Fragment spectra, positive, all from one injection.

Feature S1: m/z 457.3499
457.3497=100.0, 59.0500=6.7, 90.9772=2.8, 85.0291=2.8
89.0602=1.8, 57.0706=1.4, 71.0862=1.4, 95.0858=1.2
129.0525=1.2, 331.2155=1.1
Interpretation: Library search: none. Formula: undetermined. Low-mass fragments fit 95.0858 C7H11+, 89.0602 C4H9O2+, 85.0291 C4H5O2+, 71.0862 C5H11+. Commonly read as 89.0602 (polyethylene glycol unit), though other structures fit. Retention 34.2 min.

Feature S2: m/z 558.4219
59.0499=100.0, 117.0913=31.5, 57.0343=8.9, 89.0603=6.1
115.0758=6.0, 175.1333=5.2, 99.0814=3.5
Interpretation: [M+NH4]+ of C27H56O10; best candidate, uncertain: PPG (9), CC(O)COC(C)COC(C)COC(C)COC(C)COC(C)COC(C)COC(C)COC(C)CO. Likely class: Organooxygen compounds. Confidence 0.58. Retention 34.3 min.
Chance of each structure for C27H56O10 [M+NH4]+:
  PPG (9), CC(O)COC(C)COC(C)COC(C)COC(C)COC(C)COC(C)COC(C)COC(C)CO: 0.58
  none of these: 0.42
Fragment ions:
  57.0343 C3H5O+
  59.0499 C3H7O+
  89.0603 C4H9O2+
  115.0758 C6H11O2+
  117.0913 C6H13O2+
  175.1333 C9H19O3+

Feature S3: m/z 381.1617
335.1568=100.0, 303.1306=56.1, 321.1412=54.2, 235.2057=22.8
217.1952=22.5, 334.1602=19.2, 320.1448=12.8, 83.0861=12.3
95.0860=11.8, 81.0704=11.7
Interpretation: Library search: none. Tentative formulas, best first: C13H25N4O9+, score 0.32. Neutral losses: CH2O2 to 335.1568, C2H4O2 to 321.1412. Low-mass fragments fit 95.0860 C7H11+, 83.0861 C6H11+, 81.0704 C6H9+. Retention 34.2 min.

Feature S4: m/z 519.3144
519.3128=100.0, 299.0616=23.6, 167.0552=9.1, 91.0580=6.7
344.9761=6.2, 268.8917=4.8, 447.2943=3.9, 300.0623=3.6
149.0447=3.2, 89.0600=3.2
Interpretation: Likely siloxane background ion. Confidence 0.95. Retention 34.3 min.

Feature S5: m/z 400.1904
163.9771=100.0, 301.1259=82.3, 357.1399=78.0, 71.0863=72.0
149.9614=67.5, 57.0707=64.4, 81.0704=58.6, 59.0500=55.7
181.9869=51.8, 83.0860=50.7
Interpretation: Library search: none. Formula: undetermined. Low-mass fragments fit 83.0860 C6H11+, 81.0704 C6H9+. Retention 34.2 min.

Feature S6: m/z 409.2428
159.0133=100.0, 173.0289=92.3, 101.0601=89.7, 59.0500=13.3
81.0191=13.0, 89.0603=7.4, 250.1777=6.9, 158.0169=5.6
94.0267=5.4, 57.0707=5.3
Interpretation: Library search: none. Formula: undetermined. Low-mass fragments fit 101.0601 C5H9O2+, 89.0603 C4H9O2+. Retention 34.3 min.

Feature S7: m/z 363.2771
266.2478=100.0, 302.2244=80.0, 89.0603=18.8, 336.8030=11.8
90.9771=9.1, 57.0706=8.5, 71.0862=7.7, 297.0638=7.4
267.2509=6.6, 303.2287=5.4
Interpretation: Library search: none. Formula: undetermined. Low-mass fragments fit 89.0603 C4H9O2+, 71.0862 C5H11+, 57.0706 C4H9+. Commonly read as 89.0603 (polyethylene glycol unit), though other structures fit. Retention 34.3 min.

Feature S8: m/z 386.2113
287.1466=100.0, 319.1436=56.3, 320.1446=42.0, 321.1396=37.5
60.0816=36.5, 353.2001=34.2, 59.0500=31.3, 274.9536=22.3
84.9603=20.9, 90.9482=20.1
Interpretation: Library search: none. Formula: undetermined. Retention 34.3 min.

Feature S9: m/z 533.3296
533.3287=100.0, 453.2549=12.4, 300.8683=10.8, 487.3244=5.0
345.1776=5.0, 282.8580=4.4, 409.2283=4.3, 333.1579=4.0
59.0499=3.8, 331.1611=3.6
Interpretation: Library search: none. Formula: undetermined. Retention 34.2 min.

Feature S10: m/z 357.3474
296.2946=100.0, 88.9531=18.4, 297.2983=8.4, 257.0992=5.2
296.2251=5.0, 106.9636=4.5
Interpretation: Tentative composition C21H45N2O2+. Retention 34.2 min.

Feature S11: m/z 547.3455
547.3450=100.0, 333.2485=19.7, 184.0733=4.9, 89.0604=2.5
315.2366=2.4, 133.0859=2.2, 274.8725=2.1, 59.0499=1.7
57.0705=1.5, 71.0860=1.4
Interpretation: Composition C26H52NaO10+; not identified further. This ion alone may not settle the call. Retention 34.3 min.

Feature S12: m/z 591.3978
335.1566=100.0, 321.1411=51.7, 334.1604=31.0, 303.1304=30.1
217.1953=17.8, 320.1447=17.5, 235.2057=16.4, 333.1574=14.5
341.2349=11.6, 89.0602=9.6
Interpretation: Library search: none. Formula: undetermined. Low-mass fragments fit 89.0602 C4H9O2+. Retention 34.2 min.

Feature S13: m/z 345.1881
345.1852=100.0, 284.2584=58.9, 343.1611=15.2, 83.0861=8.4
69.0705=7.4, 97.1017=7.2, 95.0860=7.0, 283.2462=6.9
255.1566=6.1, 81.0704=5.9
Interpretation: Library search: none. Formula: undetermined. Low-mass fragments fit 97.1017 C7H13+, 95.0860 C7H11+, 83.0861 C6H11+, 81.0704 C6H9+, 69.0705 C5H9+. Retention 34.2 min.

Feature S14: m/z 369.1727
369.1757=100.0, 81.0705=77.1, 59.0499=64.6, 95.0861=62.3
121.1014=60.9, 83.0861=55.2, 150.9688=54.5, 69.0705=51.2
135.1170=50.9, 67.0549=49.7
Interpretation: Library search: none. Formula: undetermined. Low-mass fragments fit 135.1170 C10H15+, 121.1014 C9H13+, 95.0861 C7H11+, 83.0861 C6H11+, 81.0705 C6H9+, 69.0705 C5H9+, 67.0549 C5H7+. Retention 34.3 min.

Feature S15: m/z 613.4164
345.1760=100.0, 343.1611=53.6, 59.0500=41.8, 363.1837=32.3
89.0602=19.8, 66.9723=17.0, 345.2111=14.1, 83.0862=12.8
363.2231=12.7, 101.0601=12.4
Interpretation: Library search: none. Formula: undetermined. Low-mass fragments fit 101.0601 C5H9O2+, 89.0602 C4H9O2+, 83.0862 C6H11+. Commonly read as 89.0602 (polyethylene glycol unit), though other structures fit. Retention 34.2 min.

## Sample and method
Sample origin: Bathymodiolus gladius
Acquired on: Q Exactive
Preparation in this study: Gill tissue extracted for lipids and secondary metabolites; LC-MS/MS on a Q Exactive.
Material: gill tissue
Data set: Bathymodiolus comp
Accession: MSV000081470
